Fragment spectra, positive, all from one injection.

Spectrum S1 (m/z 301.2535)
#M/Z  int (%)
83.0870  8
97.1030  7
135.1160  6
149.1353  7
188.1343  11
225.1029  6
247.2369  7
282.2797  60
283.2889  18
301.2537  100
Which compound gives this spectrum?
Low-mass fragments fit 135.1160 C10H15+. It comes off at 9.4 min.

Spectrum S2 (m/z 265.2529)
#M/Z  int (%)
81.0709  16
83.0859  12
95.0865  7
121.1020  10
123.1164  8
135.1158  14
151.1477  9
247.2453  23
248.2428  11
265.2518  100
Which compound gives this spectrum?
Composition C18H33O+; not identified further. A better scan would help confirm this. It comes off at 9.4 min.

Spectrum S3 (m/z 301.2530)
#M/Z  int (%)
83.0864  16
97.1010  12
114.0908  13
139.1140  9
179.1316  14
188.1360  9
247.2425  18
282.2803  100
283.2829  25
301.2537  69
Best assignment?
Ion formula probably C21H33O+. The call may need more than this one scan. Much of the strong signal is not assigned to this ion. It comes off at 9.4 min.

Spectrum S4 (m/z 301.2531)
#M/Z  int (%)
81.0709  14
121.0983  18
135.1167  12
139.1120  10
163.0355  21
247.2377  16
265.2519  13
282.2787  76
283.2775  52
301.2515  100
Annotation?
Low-mass fragments fit 139.1120 C9H15O+, 135.1167 C10H15+. It comes off at 9.4 min.

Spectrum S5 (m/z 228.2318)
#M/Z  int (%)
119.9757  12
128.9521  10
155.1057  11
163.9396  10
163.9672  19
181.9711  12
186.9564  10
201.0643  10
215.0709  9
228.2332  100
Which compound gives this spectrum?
Ion formula probably C14H30NO+. A better scan would help confirm this. It comes off at 9.4 min.

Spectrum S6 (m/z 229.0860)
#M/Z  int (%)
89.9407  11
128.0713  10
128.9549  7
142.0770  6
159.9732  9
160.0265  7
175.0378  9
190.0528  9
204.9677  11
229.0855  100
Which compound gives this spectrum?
Ion formula probably C14H13O3+. It comes off at 9.4 min.

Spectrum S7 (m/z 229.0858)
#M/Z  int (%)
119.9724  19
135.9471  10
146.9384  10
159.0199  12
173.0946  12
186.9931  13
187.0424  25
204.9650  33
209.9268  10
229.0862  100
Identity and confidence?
Composition C14H13O3+; not identified further. A better scan would help confirm this. It comes off at 9.5 min.

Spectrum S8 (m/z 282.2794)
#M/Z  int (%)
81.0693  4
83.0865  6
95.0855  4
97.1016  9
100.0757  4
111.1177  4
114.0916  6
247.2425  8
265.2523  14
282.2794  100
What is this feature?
Losses from the precursor: NH3 to 265.2523, H2O + NH3 to 247.2425. Peaks explained: 265.2523 C18H33O+, 247.2425 C18H31+, 114.0916 C6H12NO+, 97.1016 C7H13+. A weak lead: FA 18:1 amide, C18H35NO, [M+H]+. Confidence 0.51. It comes off at 9.5 min.

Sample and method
Source: Citrus sinensis
Instrument: maXis 4G
Preparation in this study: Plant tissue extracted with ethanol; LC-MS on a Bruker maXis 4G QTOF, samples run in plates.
Sample: material: Budwood; genotype: rootstock: 897 (Cleo x Flying Dragon Trifoliate); health: Sick; strain: Ruby Red; hlb disease rating: 4
Data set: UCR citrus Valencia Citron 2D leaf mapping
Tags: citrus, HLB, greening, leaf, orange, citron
